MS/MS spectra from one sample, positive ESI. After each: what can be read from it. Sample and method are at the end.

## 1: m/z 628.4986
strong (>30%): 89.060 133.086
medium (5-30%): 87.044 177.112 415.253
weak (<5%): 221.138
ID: Tentatively CCCCCCCCCCCCCCOCCOCCOCCOCCOCCOCCOCCOCCOCCO or a related isomer (C32H66O10, [M+NH4]+). Likely class: Organooxygen compounds. tR 7.7 min.
Peak assignments: 415.253: C18H39O10+; 177.112: C8H17O4+; 133.086: C6H13O3+; 89.060: C4H9O2+; 87.044: C4H7O2+
Ranked candidates for C32H66O10 [M+NH4]+: CCCCCCCCCCCCCCOCCOCCOCCOCCOCCOCCOCCOCCOCCO 0.66; something else 0.34

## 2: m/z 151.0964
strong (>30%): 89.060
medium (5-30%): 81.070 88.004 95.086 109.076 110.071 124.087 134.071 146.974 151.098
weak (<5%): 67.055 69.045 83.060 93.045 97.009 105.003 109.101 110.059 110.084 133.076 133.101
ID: Likely Triethylene glycol, OCCOCCOCCO (C6H14O4, [M+H]+). tR 7.9 min.
Peak assignments: 151.098: C6H15O4+ precursor; 89.060: C4H9O2+ (*CCOCCO)
Ranked candidates for C6H14O4 [M+H]+: Triethylene glycol, OCCOCCOCCO 0.81; something else 0.19

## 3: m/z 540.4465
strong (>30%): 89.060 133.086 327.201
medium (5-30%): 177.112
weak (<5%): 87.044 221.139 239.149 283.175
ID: Tentatively CCCCCCCCCCCCCCOCCOCCOCCOCCOCCOCCOCCO or a related isomer (C28H58O8, [M+NH4]+). tR 7.8 min.
Peak assignments: 327.201: C14H31O8+
Ranked candidates for C28H58O8 [M+NH4]+: CCCCCCCCCCCCCCOCCOCCOCCOCCOCCOCCOCCO 0.61; something else 0.39

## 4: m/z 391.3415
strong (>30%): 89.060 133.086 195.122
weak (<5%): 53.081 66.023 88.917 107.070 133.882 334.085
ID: [M+H]+ of C22H46O5; probably 2-[2-[2-(2-tetradecoxyethoxy)ethoxy]ethoxy]ethanol, CCCCCCCCCCCCCCOCCOCCOCCOCCO or a near isomer. tR 7.9 min.
Peak assignments: 195.122: C8H19O5+
Ranked candidates for C22H46O5 [M+H]+: 2-[2-[2-(2-tetradecoxyethoxy)ethoxy]ethoxy]ethanol, CCCCCCCCCCCCCCOCCOCCOCCOCCO 0.72; something else 0.28

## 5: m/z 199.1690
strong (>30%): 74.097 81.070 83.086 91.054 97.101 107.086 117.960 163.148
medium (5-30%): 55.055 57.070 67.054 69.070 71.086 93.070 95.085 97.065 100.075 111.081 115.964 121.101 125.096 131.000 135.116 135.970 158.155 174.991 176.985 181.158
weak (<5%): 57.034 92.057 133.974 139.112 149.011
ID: C12H23O2+; most likely C12H22O2 as [M+H]+. No structure assigned. tR 7.7 min.
Peak assignments: 181.158: C12H21O+; 163.148: C12H19+; 139.112: C9H15O+; 135.116: C10H15+; 125.096: C8H13O+; 121.101: C9H13+; 111.081: C7H11O+; 107.086: C8H11+; 97.101: C7H13+; 97.065: C6H9O+; 95.085: C7H11+; 93.070: C7H9+; 91.054: C7H7+; 83.086: C6H11+; 81.070: C6H9+; 71.086: C5H11+; 69.070: C5H9+; 67.054: C5H7+; 57.070: C4H9+; 57.034: C3H5O+; 55.055: C4H7+

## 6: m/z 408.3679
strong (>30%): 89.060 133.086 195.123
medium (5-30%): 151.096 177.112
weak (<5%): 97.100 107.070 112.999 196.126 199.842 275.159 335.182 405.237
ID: Tentatively 2-[2-[2-(2-tetradecoxyethoxy)ethoxy]ethoxy]ethanol, CCCCCCCCCCCCCCOCCOCCOCCOCCO or a related isomer (C22H46O5, [M+NH4]+). Likely class: Organooxygen compounds. tR 7.8 min.
Peak assignments: 195.123: C8H19O5+; 151.096: C6H15O4+
Ranked candidates for C22H46O5 [M+NH4]+: 2-[2-[2-(2-tetradecoxyethoxy)ethoxy]ethoxy]ethanol, CCCCCCCCCCCCCCOCCOCCOCCOCCO 0.64; something else 0.36

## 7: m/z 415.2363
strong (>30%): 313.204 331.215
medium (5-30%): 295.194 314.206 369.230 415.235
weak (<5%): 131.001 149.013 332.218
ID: Mass differences fit CH2O2 to 369.230. Candidate ion formulas, none certain: C19H35N4O4S+ 0.17. tR 7.7 min.

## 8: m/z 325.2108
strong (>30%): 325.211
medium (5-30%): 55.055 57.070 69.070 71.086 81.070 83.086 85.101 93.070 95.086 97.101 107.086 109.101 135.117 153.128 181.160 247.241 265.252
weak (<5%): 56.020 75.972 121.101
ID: Tentative composition C17H29N2O4+. A better scan would help confirm this. tR 7.9 min.
Peak assignments: 325.211: C17H29N2O4+ precursor; 153.128: C10H17O+; 135.117: C10H15+; 121.101: C9H13+; 109.101: C8H13+; 107.086: C8H11+; 97.101: C7H13+; 95.086: C7H11+; 93.070: C7H9+; 85.101: C6H13+; 83.086: C6H11+; 81.070: C6H9+; 71.086: C5H11+; 69.070: C5H9+; 57.070: C4H9+; 55.055: C4H7+

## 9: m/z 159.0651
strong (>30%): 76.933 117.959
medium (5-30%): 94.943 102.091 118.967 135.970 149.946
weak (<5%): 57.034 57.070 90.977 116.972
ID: Reads as inorganic or metal-containing ion. tR 7.8 min.

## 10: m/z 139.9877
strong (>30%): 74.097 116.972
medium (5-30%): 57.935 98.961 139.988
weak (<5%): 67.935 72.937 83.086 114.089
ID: Reads as inorganic or metal-containing ion. tR 7.9 min.

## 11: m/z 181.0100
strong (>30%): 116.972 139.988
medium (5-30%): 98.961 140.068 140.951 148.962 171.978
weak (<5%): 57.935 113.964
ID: Reads as inorganic or metal-containing ion. tR 7.7 min.

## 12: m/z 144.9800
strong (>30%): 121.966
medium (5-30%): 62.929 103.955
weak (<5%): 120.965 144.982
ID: Reads as inorganic or metal-containing ion. tR 7.8 min.

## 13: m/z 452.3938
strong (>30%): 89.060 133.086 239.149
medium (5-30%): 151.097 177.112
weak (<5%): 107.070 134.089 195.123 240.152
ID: [M+NH4]+ of C24H50O6; probably CCCCCCCCCCCCCCOCCOCCOCCOCCOCCO or a near isomer. tR 7.8 min.
Peak assignments: 239.149: C10H23O6+; 151.097: C6H15O4+
Ranked candidates for C24H50O6 [M+NH4]+: CCCCCCCCCCCCCCOCCOCCOCCOCCOCCO 0.75; something else 0.25

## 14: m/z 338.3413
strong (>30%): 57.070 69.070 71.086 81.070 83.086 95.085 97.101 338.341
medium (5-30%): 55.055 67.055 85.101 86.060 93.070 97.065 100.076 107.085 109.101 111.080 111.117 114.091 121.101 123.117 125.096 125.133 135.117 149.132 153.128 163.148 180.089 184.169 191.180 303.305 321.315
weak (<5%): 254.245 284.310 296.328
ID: C22H44NO+; most likely C22H43NO as [M+H]+. No structure assigned. tR 7.6 min.
Peak assignments: 338.341: C22H44NO+ precursor; 321.315: C22H41O+; 303.305: C22H39+; 184.169: C11H22NO+; 163.148: C12H19+; 153.128: C10H17O+; 149.132: C11H17+; 135.117: C10H15+; 125.133: C9H17+; 125.096: C8H13O+; 123.117: C9H15+; 121.101: C9H13+; 114.091: C6H12NO+; 111.117: C8H15+; 111.080: C7H11O+; 109.101: C8H13+; 107.085: C8H11+; 100.076: C5H10NO+; 97.101: C7H13+; 97.065: C6H9O+; 95.085: C7H11+; 93.070: C7H9+; 86.060: C4H8NO+; 85.101: C6H13+; 83.086: C6H11+; 81.070: C6H9+; 71.086: C5H11+; 69.070: C5H9+; 67.055: C5H7+; 57.070: C4H9+; 55.055: C4H7+

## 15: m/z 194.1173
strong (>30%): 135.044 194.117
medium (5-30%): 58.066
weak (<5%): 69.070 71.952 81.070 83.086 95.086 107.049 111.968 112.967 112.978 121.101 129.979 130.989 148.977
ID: Tentatively (4-carboxyphenyl)methyl-trimethylazanium, C[N+](C)(C)Cc1ccc(C(=O)O)cc1 (C11H16NO2, [M]+). tR 7.7 min.
Peak assignments: 194.117: C11H16NO2+ precursor; 135.044: C8H7O2+; 107.049: C7H7O+; 95.086: C7H11+; 69.070: C5H9+; 58.066: C3H8N+
Ranked candidates for C11H16NO2 [M]+: (4-carboxyphenyl)methyl-trimethylazanium, C[N+](C)(C)Cc1ccc(C(=O)O)cc1 0.56; (3-carboxyphenyl)methyl-trimethylazanium, C[N+](C)(C)Cc1cccc(C(=O)O)c1 0.06; something else 0.38

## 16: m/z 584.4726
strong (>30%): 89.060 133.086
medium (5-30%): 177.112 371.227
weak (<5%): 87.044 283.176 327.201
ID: Tentatively CCCCCCCCCCCCCCOCCOCCOCCOCCOCCOCCOCCOCCO or a related isomer (C30H62O9, [M+NH4]+). Likely class: Organooxygen compounds. tR 7.7 min.
Peak assignments: 371.227: C16H35O9+; 177.112: C8H17O4+; 133.086: C6H13O3+; 89.060: C4H9O2+
Ranked candidates for C30H62O9 [M+NH4]+: CCCCCCCCCCCCCCOCCOCCOCCOCCOCCOCCOCCOCCO 0.60; something else 0.40

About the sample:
Organism or sample type: Mus musculus
MS platform: Q Exactive
Preparation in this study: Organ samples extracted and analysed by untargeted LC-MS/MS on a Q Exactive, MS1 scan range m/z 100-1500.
Material: trachea
Sex: female
Title: ABX 3D Mouse Plates 22-28
